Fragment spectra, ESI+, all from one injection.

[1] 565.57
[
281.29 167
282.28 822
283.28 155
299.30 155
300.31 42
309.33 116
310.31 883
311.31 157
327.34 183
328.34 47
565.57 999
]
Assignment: Tentatively N-[2-(hexadecanoylamino)ethyl]octadecanamide, CCCCCCCCCCCCCCCCCC(=O)NCCNC(=O)CCCCCCCCCCCCCCC or a related isomer (C36H72N2O2, [M+H]+). A better scan would help confirm this. Eluted at 13.1 min.
Possible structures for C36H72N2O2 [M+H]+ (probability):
- N-[2-(hexadecanoylamino)ethyl]octadecanamide, CCCCCCCCCCCCCCCCCC(=O)NCCNC(=O)CCCCCCCCCCCCCCC 66%
- something else 34%

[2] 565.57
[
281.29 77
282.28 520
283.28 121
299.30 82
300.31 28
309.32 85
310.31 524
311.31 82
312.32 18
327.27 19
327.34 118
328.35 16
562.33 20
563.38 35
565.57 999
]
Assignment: Tentatively N-[2-(hexadecanoylamino)ethyl]octadecanamide, CCCCCCCCCCCCCCCCCC(=O)NCCNC(=O)CCCCCCCCCCCCCCC or a related isomer (C36H72N2O2, [M+H]+). A better scan would help confirm this. Eluted at 13.1 min.
Possible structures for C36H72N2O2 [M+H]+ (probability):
- N-[2-(hexadecanoylamino)ethyl]octadecanamide, CCCCCCCCCCCCCCCCCC(=O)NCCNC(=O)CCCCCCCCCCCCCCC 63%
- something else 37%

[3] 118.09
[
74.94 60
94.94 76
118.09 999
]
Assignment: Ion formula probably C5H12NO2+. A better scan would help confirm this. Eluted at 13.1 min.

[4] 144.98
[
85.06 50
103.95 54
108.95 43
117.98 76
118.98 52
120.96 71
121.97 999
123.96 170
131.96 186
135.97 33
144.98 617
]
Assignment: Ion formula probably C2H7ClO3P+. This spectrum alone may not be enough to confirm it. Eluted at 13.2 min.

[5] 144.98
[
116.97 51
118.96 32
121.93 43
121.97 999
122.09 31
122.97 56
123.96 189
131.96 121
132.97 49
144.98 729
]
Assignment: Likely inorganic or metal-containing ion. A better scan would help confirm this. Eluted at 13.2 min.

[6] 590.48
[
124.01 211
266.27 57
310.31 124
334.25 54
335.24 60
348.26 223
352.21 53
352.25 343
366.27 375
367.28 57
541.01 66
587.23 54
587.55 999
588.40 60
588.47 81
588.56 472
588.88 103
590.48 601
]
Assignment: Ion formula probably C34H65NNaO5+. This ion alone may not settle the call. Eluted at 13.4 min.

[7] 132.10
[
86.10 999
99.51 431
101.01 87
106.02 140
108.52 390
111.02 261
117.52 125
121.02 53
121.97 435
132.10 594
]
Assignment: Ion formula probably C6H14NO2+. A better scan would help confirm this. Eluted at 13.4 min.

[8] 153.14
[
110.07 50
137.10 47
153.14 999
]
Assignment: Ion formula C9H17N2+; adduct and structure open. A better scan would help confirm this. Eluted at 13.5 min.

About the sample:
Acquired on: maXis
Run type: blank
Title: CalTech murine model autism study
Repository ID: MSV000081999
